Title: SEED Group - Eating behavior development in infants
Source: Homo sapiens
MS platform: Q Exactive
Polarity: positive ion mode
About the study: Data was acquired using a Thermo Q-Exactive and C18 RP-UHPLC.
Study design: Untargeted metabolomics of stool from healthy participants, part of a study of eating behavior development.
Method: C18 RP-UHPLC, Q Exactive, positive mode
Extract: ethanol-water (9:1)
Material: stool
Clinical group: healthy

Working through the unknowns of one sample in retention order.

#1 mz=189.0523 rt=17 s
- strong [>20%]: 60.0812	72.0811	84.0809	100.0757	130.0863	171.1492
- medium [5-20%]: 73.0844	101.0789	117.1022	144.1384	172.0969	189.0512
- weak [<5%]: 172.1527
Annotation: Small ions: 100.0757 C5H10NO+, 84.0809 C5H10N+, 72.0811 C4H10N+, 60.0812 C3H10N+. Possible markers: 84.0809 (lysine or pipecolate immonium). Formula: undetermined. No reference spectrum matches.

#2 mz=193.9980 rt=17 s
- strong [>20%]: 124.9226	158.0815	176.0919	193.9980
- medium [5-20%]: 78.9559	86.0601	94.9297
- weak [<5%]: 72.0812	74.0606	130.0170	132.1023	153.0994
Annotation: Formula: undetermined. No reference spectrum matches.

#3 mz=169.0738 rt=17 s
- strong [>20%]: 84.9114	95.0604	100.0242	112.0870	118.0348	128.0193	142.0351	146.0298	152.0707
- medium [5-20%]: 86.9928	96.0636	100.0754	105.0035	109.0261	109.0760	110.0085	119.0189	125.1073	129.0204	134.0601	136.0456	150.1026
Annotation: Ion formula C6H14KN2O+; adduct and structure open. This ion alone may not settle the call.

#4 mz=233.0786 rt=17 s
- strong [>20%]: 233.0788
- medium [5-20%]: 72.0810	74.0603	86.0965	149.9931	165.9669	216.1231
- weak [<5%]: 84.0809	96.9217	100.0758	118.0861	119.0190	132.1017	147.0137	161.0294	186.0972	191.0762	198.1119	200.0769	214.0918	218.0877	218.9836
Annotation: Small ions: 118.0861 C5H12NO2+, 100.0758 C5H10NO+, 86.0965 C5H12N+, 84.0809 C5H10N+, 74.0603 C3H8NO+, 72.0810 C4H10N+. Possible markers: 86.0965 (leucine or isoleucine immonium), 84.0809 (lysine or pipecolate immonium). Formula: undetermined. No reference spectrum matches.

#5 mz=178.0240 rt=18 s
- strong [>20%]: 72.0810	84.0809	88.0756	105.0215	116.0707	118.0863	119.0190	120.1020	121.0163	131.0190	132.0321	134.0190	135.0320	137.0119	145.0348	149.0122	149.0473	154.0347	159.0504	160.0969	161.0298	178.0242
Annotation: Formula: undetermined. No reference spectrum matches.

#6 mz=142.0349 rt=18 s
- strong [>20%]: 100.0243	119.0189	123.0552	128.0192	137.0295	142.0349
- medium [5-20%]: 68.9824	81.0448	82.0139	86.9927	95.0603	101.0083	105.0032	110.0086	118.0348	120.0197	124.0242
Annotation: Mass differences fit C2H2O to 100.0243. Formula: undetermined. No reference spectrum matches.

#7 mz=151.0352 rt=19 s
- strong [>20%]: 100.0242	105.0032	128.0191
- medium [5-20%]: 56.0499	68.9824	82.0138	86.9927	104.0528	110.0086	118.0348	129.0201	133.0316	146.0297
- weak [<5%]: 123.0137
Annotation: Probably not a sample metabolite as such: magnesium adduct ion, MgC5H7N2O2+. Confidence 0.79.

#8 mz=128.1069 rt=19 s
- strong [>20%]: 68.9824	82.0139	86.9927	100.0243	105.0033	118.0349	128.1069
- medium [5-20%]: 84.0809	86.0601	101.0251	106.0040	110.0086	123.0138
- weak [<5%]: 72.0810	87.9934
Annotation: Ion formula C7H14NO+; adduct and structure open. Some main peaks are unassigned, so the spectrum may be mixed.
